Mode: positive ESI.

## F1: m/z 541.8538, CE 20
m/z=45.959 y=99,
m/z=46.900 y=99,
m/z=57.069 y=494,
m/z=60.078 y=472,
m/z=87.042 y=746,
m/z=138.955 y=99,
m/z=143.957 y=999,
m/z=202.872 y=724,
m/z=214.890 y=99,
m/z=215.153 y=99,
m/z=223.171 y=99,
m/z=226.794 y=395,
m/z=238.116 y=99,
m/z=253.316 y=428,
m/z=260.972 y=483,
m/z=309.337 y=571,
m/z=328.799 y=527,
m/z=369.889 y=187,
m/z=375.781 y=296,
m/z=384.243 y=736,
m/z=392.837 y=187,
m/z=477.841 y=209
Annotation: Neutral losses: CH2O2 + H2O to 477.841. Small ions: 87.042 C4H7O2+, 57.069 C4H9+. Observed at 21.3 min.

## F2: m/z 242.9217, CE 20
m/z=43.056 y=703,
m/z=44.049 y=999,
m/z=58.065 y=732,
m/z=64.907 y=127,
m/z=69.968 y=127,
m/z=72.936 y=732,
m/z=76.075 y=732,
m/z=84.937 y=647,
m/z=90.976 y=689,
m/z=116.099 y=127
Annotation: Unassigned. Observed at 21.1 min.

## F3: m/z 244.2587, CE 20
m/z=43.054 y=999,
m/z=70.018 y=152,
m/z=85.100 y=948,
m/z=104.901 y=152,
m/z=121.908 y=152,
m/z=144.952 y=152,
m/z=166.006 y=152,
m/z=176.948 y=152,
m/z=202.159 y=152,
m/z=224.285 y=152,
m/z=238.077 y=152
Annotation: Small ions: 43.054 C3H7+. The spectrum may be mixed. Observed at 21.5 min.

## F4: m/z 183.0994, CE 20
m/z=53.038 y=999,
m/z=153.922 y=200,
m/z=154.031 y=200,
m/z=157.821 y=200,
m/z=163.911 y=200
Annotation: Tentative formulas, best first: C10H15O3+ (36% of fragment height). Observed at 21.6 min.

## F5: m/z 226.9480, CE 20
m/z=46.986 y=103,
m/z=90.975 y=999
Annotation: Likely inorganic or metal-containing ion. Estimated probability 0.65. Observed at 21.1 min.

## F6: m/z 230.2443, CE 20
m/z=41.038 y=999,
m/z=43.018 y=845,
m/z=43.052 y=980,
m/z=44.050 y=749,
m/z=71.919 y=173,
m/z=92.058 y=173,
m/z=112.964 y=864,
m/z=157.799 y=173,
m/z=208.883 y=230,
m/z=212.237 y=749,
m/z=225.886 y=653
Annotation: Small ions: 43.052 C3H7+. Observed at 21.3 min.

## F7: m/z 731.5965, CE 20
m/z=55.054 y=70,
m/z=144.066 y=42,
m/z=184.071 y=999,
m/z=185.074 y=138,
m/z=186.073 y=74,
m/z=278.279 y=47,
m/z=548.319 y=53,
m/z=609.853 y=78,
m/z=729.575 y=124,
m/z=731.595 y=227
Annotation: Fragment formulas: 184.071 C5H15NO4P+, 144.066 C6H10NO3+, 55.054 C4H7+. Best ion formula, uncertain: C41H84N2O6P+. Likely class: Sphingolipids. Estimated probability 0.90. Observed at 21.1 min.

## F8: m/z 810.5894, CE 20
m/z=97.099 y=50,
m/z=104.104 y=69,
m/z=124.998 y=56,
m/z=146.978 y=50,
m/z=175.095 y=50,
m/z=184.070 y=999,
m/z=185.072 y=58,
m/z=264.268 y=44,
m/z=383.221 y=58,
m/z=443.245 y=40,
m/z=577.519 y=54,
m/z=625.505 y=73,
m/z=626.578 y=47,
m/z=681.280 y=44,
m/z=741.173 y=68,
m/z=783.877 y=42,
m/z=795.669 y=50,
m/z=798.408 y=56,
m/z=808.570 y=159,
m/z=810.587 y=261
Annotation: Likely formula C46H84NO8P ([M+H]+, ion C46H85NO8P+). Likely class: Glycerophospholipids. A better scan would help confirm this. Estimated probability 0.87. Observed at 21.1 min.

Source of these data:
Organism: Homo sapiens
Acquired on: Bruker TIMS tof MS
Material: urine
Extract: FASP filtrate
Sample: sample source: Urine; chromatography: Reversed phase; Bruker Intensity Solo 1.8 C18-2 (2.1 × 100 mm 1.8 μm 90 Å)
Dataset: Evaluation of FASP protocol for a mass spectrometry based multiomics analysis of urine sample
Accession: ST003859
